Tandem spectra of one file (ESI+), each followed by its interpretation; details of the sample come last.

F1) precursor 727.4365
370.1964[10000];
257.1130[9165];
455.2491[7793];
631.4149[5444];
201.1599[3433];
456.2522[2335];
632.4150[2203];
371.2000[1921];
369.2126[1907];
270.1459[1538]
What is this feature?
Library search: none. Ranked ion formulas (unconfirmed): C37H63N2O12+ (95% of fragment height). RT 5.9 min.

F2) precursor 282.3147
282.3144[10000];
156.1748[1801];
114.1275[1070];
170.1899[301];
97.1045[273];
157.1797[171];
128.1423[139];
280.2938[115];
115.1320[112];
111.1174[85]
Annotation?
Best ion formula, uncertain: C19H40N+. This scan alone may not settle the call. RT 5.9 min.
Assigned peaks: 282.3144 precursor; 170.1899 C11H24N+; 156.1748 C10H22N+; 114.1275 C7H16N+; 111.1174 C8H15+

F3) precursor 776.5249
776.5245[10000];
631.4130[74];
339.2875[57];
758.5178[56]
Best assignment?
Tentatively Hypocrin NPDG C, CCCCCCCC(=O)NC(C)(C)C(=O)NCC(=O)NC(CC(C)C)C(=O)NC(C)(C)C(=O)NCC(=O)NC(C(=O)NC(CO)CC(C)C)C(C)CC or a related isomer (C38H71N7O8, [M+Na]+). This ion alone may not settle the call. RT 6.0 min.
Assigned peaks: 776.5245 precursor; 758.5178 C38H69N7NaO7+ (loss of H2O); 631.4130 C31H56N6NaO6+

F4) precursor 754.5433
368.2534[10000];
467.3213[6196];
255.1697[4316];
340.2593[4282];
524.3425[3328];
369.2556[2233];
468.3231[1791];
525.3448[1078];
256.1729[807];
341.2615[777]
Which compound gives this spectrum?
Tentatively Hypocrin NPDG C, CCCCCCCC(=O)NC(C)(C)C(=O)NCC(=O)NC(CC(C)C)C(=O)NC(C)(C)C(=O)NCC(=O)NC(C(=O)NC(CO)CC(C)C)C(C)CC or a related isomer (C38H71N7O8, [M+H]+). RT 6.0 min.
Assigned peaks: 340.2593 C18H34N3O3+; 255.1697 C13H23N2O3+

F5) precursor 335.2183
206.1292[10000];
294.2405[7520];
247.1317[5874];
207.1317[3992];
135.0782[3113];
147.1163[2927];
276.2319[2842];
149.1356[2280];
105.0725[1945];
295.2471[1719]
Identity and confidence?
Best ion formula, uncertain: C18H32NaO4+. This scan alone may not settle the call. RT 6.1 min.

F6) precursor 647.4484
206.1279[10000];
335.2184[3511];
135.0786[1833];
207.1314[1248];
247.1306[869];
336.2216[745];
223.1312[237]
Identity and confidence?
Best ion formula, uncertain: C36H64NaO8+. RT 6.1 min.
Assigned peaks: 335.2184 C18H32NaO4+; 247.1306 C13H20NaO3+; 135.0786 C7H12NaO+

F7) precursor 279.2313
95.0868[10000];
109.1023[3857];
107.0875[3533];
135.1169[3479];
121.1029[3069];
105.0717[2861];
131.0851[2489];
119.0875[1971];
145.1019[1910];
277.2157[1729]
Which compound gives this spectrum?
The ion is C18H31O2+. This scan alone may not settle the call. RT 6.2 min.

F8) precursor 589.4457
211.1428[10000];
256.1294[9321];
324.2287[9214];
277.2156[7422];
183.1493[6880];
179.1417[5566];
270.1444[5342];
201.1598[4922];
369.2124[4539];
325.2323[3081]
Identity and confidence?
The ion is C36H61O6+. This scan alone may not settle the call. Much of the strong signal is not assigned to this ion. RT 6.2 min.

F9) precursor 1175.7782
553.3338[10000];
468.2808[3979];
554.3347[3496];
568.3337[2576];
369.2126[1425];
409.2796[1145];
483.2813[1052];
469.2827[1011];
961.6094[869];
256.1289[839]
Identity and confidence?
Best ion formula, uncertain: C58H103N12O13+. Much of the strong signal is not assigned to this ion. RT 6.2 min.

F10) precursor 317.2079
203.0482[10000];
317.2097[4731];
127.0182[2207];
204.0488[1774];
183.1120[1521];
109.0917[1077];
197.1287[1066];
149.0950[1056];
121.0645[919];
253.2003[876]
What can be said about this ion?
Best ion formula, uncertain: C18H30NaO3+. This scan alone may not settle the call. Much of the strong signal is not assigned to this ion. RT 6.2 min.

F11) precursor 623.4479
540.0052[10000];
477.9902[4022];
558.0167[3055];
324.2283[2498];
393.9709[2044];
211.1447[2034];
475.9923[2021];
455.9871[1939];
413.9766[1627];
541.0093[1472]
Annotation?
Best ion formula, uncertain: C32H59N6O6+. This scan alone may not settle the call. RT 6.3 min.

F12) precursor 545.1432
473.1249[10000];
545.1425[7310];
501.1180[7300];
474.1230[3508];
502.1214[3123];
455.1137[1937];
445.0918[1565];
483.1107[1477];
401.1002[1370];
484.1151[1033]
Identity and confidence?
Best ion formula, uncertain: C30H25O10+. RT 6.4 min.
Assigned peaks: 545.1425 precursor; 501.1180 C28H21O9+ (loss of C2H4O); 484.1151 C28H20O8+•; 483.1107 C28H19O8+ (loss of C2H6O2); 473.1249 C27H21O8+ (loss of C3H4O2); 455.1137 C27H19O7+ (loss of C3H6O3); 445.0918 C25H17O8+

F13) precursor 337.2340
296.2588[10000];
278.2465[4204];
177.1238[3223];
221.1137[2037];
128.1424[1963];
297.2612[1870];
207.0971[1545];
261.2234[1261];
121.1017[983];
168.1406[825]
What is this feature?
Best ion formula, uncertain: C18H34NaO4+. This scan alone may not settle the call. Much of the strong signal is not assigned to this ion. RT 6.4 min.

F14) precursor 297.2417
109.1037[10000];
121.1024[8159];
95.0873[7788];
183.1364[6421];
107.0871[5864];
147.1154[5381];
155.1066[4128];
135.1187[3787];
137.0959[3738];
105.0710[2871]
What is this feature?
The ion is C18H33O3+. This scan alone may not settle the call. Much of the strong signal is not assigned to this ion. RT 6.5 min.

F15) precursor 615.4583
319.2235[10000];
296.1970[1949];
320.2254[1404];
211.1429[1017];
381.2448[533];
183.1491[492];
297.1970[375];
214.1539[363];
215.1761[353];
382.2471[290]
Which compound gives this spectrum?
Best ion formula, uncertain: C36H64NaO6+. This scan alone may not settle the call. RT 6.6 min.
Assigned peaks: 319.2235 C18H32NaO3+

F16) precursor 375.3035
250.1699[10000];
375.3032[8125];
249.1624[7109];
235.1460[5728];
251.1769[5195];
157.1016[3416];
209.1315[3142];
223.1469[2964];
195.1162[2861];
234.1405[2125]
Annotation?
Best ion formula, uncertain: C28H39+. This ion alone may not settle the call. RT 6.6 min.

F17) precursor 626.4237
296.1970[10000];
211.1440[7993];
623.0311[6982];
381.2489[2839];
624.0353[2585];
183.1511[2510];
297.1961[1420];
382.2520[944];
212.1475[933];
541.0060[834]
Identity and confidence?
Best ion formula, uncertain: C30H56N7O7+. RT 6.6 min.
Chance of each structure for C30H55N7O7 [M+H]+: CC(C)CC(CO)NC(=O)C(CCC(N)=O)NC(=O)C(C)(C)NC(=O)C(C)(C)NC(=O)C(CC(C)C)NC(=O)C1CCCN1 (in silico), p=0.10; something else, p=0.90
Assigned peaks: 297.1961 C19H25N2O+; 296.1970 C15H26N3O3+; 211.1440 C11H19N2O2+

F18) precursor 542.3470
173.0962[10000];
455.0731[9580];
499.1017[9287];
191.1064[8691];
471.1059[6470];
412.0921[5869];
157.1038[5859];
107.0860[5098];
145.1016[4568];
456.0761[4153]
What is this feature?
Best ion formula, uncertain: C32H48NO6+. Much of the strong signal is not assigned to this ion. RT 6.6 min.

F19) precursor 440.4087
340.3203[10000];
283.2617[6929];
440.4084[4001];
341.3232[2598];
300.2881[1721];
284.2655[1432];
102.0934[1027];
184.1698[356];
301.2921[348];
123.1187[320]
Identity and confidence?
The ion is C27H54NO3+. This scan alone may not settle the call. RT 6.7 min.

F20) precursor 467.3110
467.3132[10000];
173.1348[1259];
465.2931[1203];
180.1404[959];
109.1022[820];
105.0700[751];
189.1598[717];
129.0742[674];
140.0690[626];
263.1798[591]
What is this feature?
Best ion formula, uncertain: C28H44NaO4+. This scan alone may not settle the call. RT 6.7 min.

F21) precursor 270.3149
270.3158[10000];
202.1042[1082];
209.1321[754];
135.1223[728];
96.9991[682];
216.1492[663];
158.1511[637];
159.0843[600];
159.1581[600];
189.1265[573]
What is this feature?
Best ion formula, uncertain: C18H40N+. RT 6.8 min.

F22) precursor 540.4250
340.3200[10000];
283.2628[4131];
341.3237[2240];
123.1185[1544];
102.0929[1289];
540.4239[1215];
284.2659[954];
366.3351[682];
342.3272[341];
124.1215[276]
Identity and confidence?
Ion C31H58NO6+, likely [M+H]+ of C31H57NO6; structure open. Class: Fatty Acyls. RT 6.8 min.
Chance of each structure for C31H57NO6 [M+H]+: CCCCCCCCCCCCCCCC(=O)OCCN1C(C)(C)CC(OC(=O)CCC(=O)O)CC1(C)C (in silico), p=0.23; something else, p=0.77
Assigned peaks: 540.4239 precursor; 366.3351 C23H44NO2+; 340.3200 C21H42NO2+; 283.2628 C18H35O2+

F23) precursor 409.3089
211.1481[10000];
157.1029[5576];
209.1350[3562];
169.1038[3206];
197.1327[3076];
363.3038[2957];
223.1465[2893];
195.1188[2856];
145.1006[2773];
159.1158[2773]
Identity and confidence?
Best ion formula, uncertain: C28H41O2+. RT 6.8 min.

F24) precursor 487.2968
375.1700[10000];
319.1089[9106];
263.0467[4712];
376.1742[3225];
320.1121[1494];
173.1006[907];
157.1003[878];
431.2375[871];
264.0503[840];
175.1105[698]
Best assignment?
The ion is C29H44O4P+. This scan alone may not settle the call. RT 6.8 min.

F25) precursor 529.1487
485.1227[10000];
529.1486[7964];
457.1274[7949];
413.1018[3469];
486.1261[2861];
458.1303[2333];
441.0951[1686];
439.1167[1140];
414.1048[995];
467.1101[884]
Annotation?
Ion C30H25O9+, likely [M+H]+ of C30H24O9; structure open. This scan alone may not settle the call. RT 6.9 min.
Chance of each structure: Chrysoaphin-sl-1, CC1OC(C)C2OC3=CC(=O)c4c(O)c5c6c7c8c9c(c(O)c1c2c9c3c47)C(=O)CC8(O)OC6C(C)OC5C as [M+H]+, p=0.21; xanthoaphin, CC1OC(C)C2OC3(O)CC(=O)c4c(O)c5c6c7c8c9c(c(O)c1c2c9c3c47)C(=O)CC8(O)OC6C(C)OC5C as [M+H-H2O]+, p=0.10; something else, p=0.69
Assigned peaks: 529.1486 precursor; 485.1227 C28H21O8+ (loss of C2H4O); 457.1274 C27H21O7+ (loss of C3H4O2); 441.0951 C26H17O7+ (loss of C4H8O2); 439.1167 C27H19O6+ (loss of C3H6O3); 413.1018 C25H17O6+

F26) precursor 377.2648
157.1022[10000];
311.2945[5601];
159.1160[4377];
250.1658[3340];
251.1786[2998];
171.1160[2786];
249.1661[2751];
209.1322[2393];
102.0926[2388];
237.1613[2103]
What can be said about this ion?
The ion is C21H38NaO4+. This ion alone may not settle the call. Much of the strong signal is not assigned to this ion. RT 7.0 min.

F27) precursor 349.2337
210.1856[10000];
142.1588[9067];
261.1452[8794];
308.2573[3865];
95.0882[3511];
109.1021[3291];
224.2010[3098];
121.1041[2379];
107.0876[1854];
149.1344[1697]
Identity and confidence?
Best ion formula, uncertain: C19H34NaO4+. This scan alone may not settle the call. Much of the strong signal is not assigned to this ion. RT 7.0 min.

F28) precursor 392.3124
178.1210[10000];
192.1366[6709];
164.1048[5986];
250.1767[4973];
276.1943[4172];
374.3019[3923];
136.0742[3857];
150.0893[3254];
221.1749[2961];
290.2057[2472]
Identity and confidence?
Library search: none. Ranked ion formulas (unconfirmed): C19H42N3O5+ (82% of fragment height). Precursor loses H2O to 374.3019. RT 7.0 min.

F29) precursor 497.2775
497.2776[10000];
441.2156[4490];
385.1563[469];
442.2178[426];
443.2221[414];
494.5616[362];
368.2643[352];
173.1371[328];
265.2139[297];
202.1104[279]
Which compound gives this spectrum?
Ion C28H43NaO4P+, likely [M+Na]+ of C28H43O4P; structure open. Class: Organic phosphoric acids and derivatives. This ion alone may not settle the call. RT 7.1 min.
Assigned peaks: 497.2776 precursor; 441.2156 C24H35NaO4P+ (loss of C4H8); 385.1563 C20H27NaO4P+

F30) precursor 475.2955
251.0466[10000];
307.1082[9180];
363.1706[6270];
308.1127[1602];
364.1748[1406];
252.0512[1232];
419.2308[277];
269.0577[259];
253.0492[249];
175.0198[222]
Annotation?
Ion C28H44O4P+, likely [M+H]+ of C28H43O4P; structure open. RT 7.1 min.
Chance of each structure for C28H43O4P [M+H]+: bis(2,4-ditert-butylphenyl) hydrogen phosphate, CC(C)(C)c1ccc(OP(=O)(O)Oc2ccc(C(C)(C)C)cc2C(C)(C)C)c(C(C)(C)C)c1, p=0.30; bis(2,6-ditert-butylphenyl) hydrogen phosphate, CC(C)(C)c1cccc(C(C)(C)C)c1OP(=O)(O)Oc1c(C(C)(C)C)cccc1C(C)(C)C, p=0.07; CC(C)(C)CC(C)(C)c1ccc(OP(=O)(O)Oc2ccc(C(C)(C)CC(C)(C)C)cc2)cc1, p=0.04; bis(3,5-ditert-butylphenyl) hydrogen phosphate, CC(C)(C)c1cc(OP(=O)(O)Oc2cc(C(C)(C)C)cc(C(C)(C)C)c2)cc(C(C)(C)C)c1, p=0.03; something else, p=0.56
Assigned peaks: 363.1706 C20H28O4P+; 307.1082 C16H20O4P+; 251.0466 C12H12O4P+

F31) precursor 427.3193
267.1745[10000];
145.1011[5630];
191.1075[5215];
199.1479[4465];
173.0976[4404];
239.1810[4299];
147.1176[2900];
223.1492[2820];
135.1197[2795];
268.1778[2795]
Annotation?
The ion is C28H43O3+. RT 7.1 min.

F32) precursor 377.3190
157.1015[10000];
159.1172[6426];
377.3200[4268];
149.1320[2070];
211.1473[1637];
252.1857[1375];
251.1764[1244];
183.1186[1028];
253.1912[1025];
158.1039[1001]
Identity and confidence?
Best ion formula, uncertain: C28H41+. RT 7.2 min.
Assigned peaks: 377.3200 precursor; 211.1473 C16H19+; 159.1172 C12H15+; 157.1015 C12H13+; 149.1320 C11H17+

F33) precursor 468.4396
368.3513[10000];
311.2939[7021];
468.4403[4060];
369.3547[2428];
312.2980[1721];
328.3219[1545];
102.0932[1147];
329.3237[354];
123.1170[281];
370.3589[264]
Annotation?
Tentatively CCCCCCCCCCCCCCCCCC(=O)OCCN1C(C)(C)CC(O)CC1(C)C or a related isomer (C29H57NO3, [M+H]+). Class: Fatty Acyls. RT 7.3 min.
Chance of each structure for C29H57NO3 [M+H]+: CCCCCCCCCCCCCCCCCC(=O)OCCN1C(C)(C)CC(O)CC1(C)C, p=0.63; something else, p=0.37
Assigned peaks: 468.4403 precursor; 368.3513 C23H46NO2+; 328.3219 C20H42NO2+; 311.2939 C20H39O2+

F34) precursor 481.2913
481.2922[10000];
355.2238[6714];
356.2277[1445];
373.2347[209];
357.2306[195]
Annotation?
Ion C28H42NaO5+, likely [M+Na]+ of C28H42O5; structure open. Class: Prenol lipids. RT 7.3 min.
Chance of each structure for C28H42O5 [M+Na]+: Chaxine B, CC(C)C(C)C=CC(C)C1CCC2C(=CC(=O)OC3(C)CCC(O)CC3=O)C(=O)CCC21C, p=0.30; CC(C)C(C)C=CC(C)C1CCC2C(=CC(=O)OC3CCC(C)(O)C(=O)C3)C(=O)CCC21C, p=0.05; something else, p=0.65
Assigned peaks: 481.2922 precursor; 355.2238 C21H32NaO3+

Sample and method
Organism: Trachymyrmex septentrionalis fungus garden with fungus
Instrument: maXis
Material: fungus garden
Extract: dichloromethane-methanol 2:1
Strain: JKS1884
Method: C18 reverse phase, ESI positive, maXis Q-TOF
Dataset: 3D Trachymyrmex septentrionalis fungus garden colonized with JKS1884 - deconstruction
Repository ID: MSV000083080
